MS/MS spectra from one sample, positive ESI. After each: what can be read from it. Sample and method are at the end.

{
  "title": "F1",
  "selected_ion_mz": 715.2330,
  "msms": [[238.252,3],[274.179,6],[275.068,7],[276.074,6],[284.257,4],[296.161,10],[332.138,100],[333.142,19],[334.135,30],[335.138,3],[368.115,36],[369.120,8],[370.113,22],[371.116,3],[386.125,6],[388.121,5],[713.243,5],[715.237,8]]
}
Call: No confident formula. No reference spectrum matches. RT 10.4 min.

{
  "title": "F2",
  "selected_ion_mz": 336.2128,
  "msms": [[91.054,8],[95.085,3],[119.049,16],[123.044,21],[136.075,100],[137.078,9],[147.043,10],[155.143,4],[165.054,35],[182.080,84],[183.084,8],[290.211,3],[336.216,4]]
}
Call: [M+H]+ of C19H29NO4, probably C10:0 N-Acyl Tyrosine, CCCCCCCCCC(=O)NC(Cc1ccc(O)cc1)C(=O)O. RT 9.7 min.
Candidates for C19H29NO4 [M+H]+, with the chance of each: C10:0 N-Acyl Tyrosine, CCCCCCCCCC(=O)NC(Cc1ccc(O)cc1)C(=O)O, p=77%; not listed, p=23%
Peak formulas, by exact mass: 91.054 C7H7+ benzyl/tropylium; 119.049 C8H7O+; 123.044 C7H7O2+; 136.075 C8H10NO+ tyrosine immonium; 147.043 C9H7O2+ (loss of C10H23NO2); 165.054 C9H9O3+ from *C(Cc1ccc(O)cc1)C(=O)O; 182.080 C9H12NO3+ from *NC(Cc1ccc(O)cc1)C(=O)O; 336.216 precursor

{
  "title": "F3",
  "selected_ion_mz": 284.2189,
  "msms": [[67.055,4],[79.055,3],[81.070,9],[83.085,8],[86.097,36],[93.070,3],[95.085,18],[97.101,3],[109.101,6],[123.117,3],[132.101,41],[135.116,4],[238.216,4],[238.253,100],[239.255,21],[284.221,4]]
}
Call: Likely formula C16H29NO3 ([M+H]+, ion C16H30NO3+). RT 10.4 min.

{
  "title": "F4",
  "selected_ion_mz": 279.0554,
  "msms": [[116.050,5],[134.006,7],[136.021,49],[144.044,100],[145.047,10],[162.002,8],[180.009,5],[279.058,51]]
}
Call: Tentative composition C16H11N2OS+. RT 10.8 min.
Peak formulas, by exact mass: 116.050 C8H6N+ (loss of C8H5NOS); 134.006 C7H4NS+ (loss of C9H7NO); 136.021 C7H6NS+ (loss of C9H5NO); 144.044 C9H6NO+ (loss of C7H5NS); 279.058 precursor

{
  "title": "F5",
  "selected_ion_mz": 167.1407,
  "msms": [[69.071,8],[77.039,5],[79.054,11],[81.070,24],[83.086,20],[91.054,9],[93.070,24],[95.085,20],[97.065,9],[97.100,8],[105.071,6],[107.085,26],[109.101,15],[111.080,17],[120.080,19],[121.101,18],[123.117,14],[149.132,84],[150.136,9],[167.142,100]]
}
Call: Small ions: 123.117 C9H15+, 109.101 C8H13+, 97.100 C7H13+, 93.070 C7H9+. No confident formula. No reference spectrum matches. RT 10.6 min.

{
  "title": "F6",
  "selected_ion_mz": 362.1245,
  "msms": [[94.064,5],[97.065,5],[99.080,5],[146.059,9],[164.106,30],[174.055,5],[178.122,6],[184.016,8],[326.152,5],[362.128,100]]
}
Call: Candidate ion formulas, none certain: C18H20NO7+ (score 0.60, explains 91%). Assuming C18H20NO7+: assigned ions: 178.122 C11H16NO+, 174.055 C10H8NO2+, 164.106 C10H14NO+, 146.059 C9H8NO+, 99.080 C6H11O+, 97.065 C6H9O+, 94.064 C6H8N+. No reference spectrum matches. RT 10.8 min.

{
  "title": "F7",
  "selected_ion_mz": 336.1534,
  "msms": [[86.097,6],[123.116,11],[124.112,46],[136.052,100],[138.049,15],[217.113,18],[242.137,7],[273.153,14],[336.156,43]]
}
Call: Tentative composition C19H23NNaO3+. This ion alone may not settle the call. RT 9.5 min.
Peak formulas, by exact mass: 86.097 C5H12N+; 123.116 C9H15+; 124.112 C8H14N+; 336.156 precursor

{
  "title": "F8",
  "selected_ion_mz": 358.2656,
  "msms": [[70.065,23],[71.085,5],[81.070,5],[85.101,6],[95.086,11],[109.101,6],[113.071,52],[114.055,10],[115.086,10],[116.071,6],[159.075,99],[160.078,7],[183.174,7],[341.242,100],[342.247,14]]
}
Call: Tentatively Citrulline-C12:0, CCCCCCCCCCCC(=O)NC(CCCNC(N)=O)C(=O)O or a related isomer (C18H35N3O4, [M+H]+). This structure is predicted, not taken from a compound database. RT 9.6 min.
Candidates for C18H35N3O4 [M+H]+, with the chance of each: Citrulline-C12:0, CCCCCCCCCCCC(=O)NC(CCCNC(N)=O)C(=O)O (in silico), p=79%; not listed, p=21%
Peak formulas, by exact mass: 70.065 C4H8N+; 71.085 C5H11+; 81.070 C6H9+; 85.101 C6H13+; 95.086 C7H11+; 109.101 C8H13+; 113.071 C5H9N2O+; 114.055 C5H8NO2+; 115.086 C5H11N2O+; 116.071 C5H10NO2+; 159.075 C6H11N2O3+ (loss of C12H25NO); 183.174 C12H23O+ (loss of C6H13N3O3); 341.242 C18H33N2O4+ (loss of NH3)

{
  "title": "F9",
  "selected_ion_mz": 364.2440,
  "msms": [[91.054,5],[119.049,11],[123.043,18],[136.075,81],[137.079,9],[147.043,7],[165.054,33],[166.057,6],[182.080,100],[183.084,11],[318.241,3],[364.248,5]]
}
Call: Likely N-Dodecanoyl-Tyrosine, CCCCCCCCCCCC(=O)NC(Cc1ccc(O)cc1)C(=O)O or a close isomer (C21H33NO4, [M+H]+). Class: Carboxylic acids and derivatives. RT 11.2 min.
Candidates for C21H33NO4 [M+H]+, with the chance of each: N-Dodecanoyl-Tyrosine, CCCCCCCCCCCC(=O)NC(Cc1ccc(O)cc1)C(=O)O, p=84%; not listed, p=16%
Peak formulas, by exact mass: 91.054 C7H7+; 119.049 C8H7O+; 123.043 C7H7O2+; 136.075 C8H10NO+; 147.043 C9H7O2+; 165.054 C9H9O3+ (loss of C12H25NO); 182.080 C9H12NO3+ (loss of C12H22O); 364.248 precursor

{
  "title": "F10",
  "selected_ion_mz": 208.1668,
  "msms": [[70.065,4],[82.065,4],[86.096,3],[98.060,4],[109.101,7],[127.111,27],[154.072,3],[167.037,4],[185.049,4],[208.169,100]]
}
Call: Likely formula C13H21NO ([M+H]+, ion C13H22NO+). RT 10.7 min.
Peak formulas, by exact mass: 70.065 C4H8N+ (loss of C9H14O); 82.065 C5H8N+ (loss of C8H14O); 86.096 C5H12N+ (loss of C8H10O); 98.060 C5H8NO+ (loss of C8H14); 109.101 C8H13+ (loss of C5H9NO); 127.111 C8H15O+ (loss of C5H7N); 208.169 precursor

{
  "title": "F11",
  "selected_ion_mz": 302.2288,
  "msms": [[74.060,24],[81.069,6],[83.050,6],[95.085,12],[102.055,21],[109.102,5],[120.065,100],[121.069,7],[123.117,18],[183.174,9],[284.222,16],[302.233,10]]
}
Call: Likely formula C16H31NO4 ([M+H]+, ion C16H32NO4+). RT 10.1 min.
Peak formulas, by exact mass: 74.060 C3H8NO+; 81.069 C6H9+; 83.050 C5H7O+; 95.085 C7H11+; 102.055 C4H8NO2+; 109.102 C8H13+ (loss of C8H19NO4); 120.065 C4H10NO3+ (loss of C12H22O); 123.117 C9H15+ (loss of C7H17NO4); 183.174 C12H23O+ (loss of C4H9NO3); 284.222 C16H30NO3+ (loss of H2O); 302.233 precursor

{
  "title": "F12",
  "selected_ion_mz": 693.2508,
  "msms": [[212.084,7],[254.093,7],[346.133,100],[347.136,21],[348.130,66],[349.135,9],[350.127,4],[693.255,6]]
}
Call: Candidate ion formulas, none certain: C32H41N2O15+ (score 0.09, explains 100%). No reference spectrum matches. RT 10.5 min.

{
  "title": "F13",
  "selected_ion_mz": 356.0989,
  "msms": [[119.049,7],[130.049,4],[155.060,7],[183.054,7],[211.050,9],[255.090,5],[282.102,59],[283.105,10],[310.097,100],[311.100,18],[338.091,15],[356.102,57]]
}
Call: Tentatively Pityriacitrin B, O=C(O)c1cc2c([nH]c3ccccc32)c(C(=O)c2c[nH]c3ccccc23)n1 or a related isomer (C21H13N3O3, [M+H]+). RT 10.2 min.
Candidates for C21H13N3O3 [M+H]+, with the chance of each: Pityriacitrin B, O=C(O)c1cc2c([nH]c3ccccc32)c(C(=O)c2c[nH]c3ccccc23)n1, p=35%; O=C(O)c1cc2c([nH]c3ccccc32)c(=O)c(-c2c[nH]c3ccccc23)n1, p=10%; not listed, p=55%
Peak formulas, by exact mass: 119.049 C8H7O+; 155.060 C10H7N2+; 183.054 C11H7N2O+ (loss of C10H7NO2); 211.050 C12H7N2O2+ (loss of C9H7NO); 255.090 C18H11N2+ (loss of C3H3NO3); 282.102 C19H12N3+ (loss of C2H2O3); 310.097 C20H12N3O+ (loss of CH2O2); 338.091 C21H12N3O2+ (loss of H2O); 356.102 precursor

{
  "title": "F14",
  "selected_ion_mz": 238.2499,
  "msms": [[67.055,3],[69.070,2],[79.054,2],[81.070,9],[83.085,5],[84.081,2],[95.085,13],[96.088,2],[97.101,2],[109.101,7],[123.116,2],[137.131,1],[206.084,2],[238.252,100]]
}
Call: Likely formula C16H31N ([M+H]+, ion C16H32N+). RT 10.4 min.
Peak formulas, by exact mass: 67.055 C5H7+ (loss of C11H25N); 69.070 C5H9+ (loss of C11H23N); 79.054 C6H7+ (loss of C10H25N); 81.070 C6H9+ (loss of C10H23N); 83.085 C6H11+ (loss of C10H21N); 84.081 C5H10N+ (loss of C11H22); 95.085 C7H11+ (loss of C9H21N); 97.101 C7H13+ (loss of C9H19N); 109.101 C8H13+ (loss of C8H19N); 123.116 C9H15+ (loss of C7H17N); 137.131 C10H17+ (loss of C6H15N); 238.252 precursor

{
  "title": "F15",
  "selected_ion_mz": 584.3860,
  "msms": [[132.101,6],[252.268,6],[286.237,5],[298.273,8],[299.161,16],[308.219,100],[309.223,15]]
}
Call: Candidate ion formulas, none certain: C35H55NO4P+ (score 0.11, explains 100%). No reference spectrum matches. RT 11.2 min.

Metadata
Sample origin: Burkholderia
MS platform: impact
Run details: medium: LB; time: 48 h; extract: ethyl acetate
Study: Burkholderia trimethoprim LB
Keywords: Burkholderia, Trimethoprim
MassIVE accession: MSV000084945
